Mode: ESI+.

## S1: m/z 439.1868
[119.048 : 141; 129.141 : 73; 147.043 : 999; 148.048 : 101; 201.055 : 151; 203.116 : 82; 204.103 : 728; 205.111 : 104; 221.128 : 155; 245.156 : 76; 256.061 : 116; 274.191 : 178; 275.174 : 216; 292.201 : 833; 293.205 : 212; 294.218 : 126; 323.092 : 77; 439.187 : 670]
Ion formula probably C24H27N2O6+. This scan alone may not settle the call. Confidence 0.74. Observed at 166 s.
Peaks: 119.048 C8H7O+; 147.043 C9H7O2+; 201.055 C12H9O3+; 204.103 C12H14NO2+; 221.128 C12H17N2O2+; 245.156 C16H21O2+; 256.061 C14H10NO4+; 275.174 C16H23N2O2+; 323.092 C19H15O5+; 439.187 precursor

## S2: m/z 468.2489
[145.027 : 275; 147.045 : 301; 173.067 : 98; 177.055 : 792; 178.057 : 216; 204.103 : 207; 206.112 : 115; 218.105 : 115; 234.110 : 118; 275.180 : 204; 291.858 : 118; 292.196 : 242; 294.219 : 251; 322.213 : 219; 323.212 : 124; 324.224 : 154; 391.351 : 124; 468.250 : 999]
[M+H]+ of C26H33N3O5; a weak lead is COc1cc(C=CC(=O)NCCCCNCCCNC(=O)C=Cc2ccc(O)cc2)ccc1O or something close to it. Confidence 0.51. Observed at 166 s.
Peaks: 147.045 C9H7O2+; 177.055 C10H9O3+; 204.103 C12H14NO2+; 206.112 C7H16N3O4+; 234.110 C8H16N3O5+; 275.180 C21H23+; 294.219 C16H28N3O2+; 322.213 C17H28N3O3+; 323.212 C21H27N2O+; 468.250 precursor
Candidates for C26H33N3O5 [M+H]+, with the chance of each: COc1cc(C=CC(=O)NCCCCNCCCNC(=O)C=Cc2ccc(O)cc2)ccc1O: 0.17; COc1cc(C=CC(=O)NCCCNCCCCNC(=O)C=Cc2ccc(O)cc2)ccc1O: 0.10; COc1cc(C=CC(=O)N(CCCN)CCCCNC(=O)C=Cc2ccc(O)cc2)ccc1O: 0.06; COc1cc(C=CC(=O)NCCCCN(CCCN)C(=O)C=Cc2ccc(O)cc2)ccc1O: 0.06; COc1cc(C=CC(=O)N(CCCCN)CCCNC(=O)C=Cc2ccc(O)cc2)ccc1O: 0.06; other: 0.55

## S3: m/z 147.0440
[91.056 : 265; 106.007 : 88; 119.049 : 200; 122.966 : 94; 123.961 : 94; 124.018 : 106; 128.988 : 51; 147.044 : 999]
The ion is C9H7O2+. Possibly formed in the source. Observed at 168 s.

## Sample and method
Organism or sample type: Homo sapiens
Instrument: impact
Extract: ethanol-water (9:1)
Clinical group: healthy
Time: day 18
Material: feces
Method: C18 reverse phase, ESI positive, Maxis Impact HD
Study: Malawi Legume Study
Keywords: Stool, metabolomics
MassIVE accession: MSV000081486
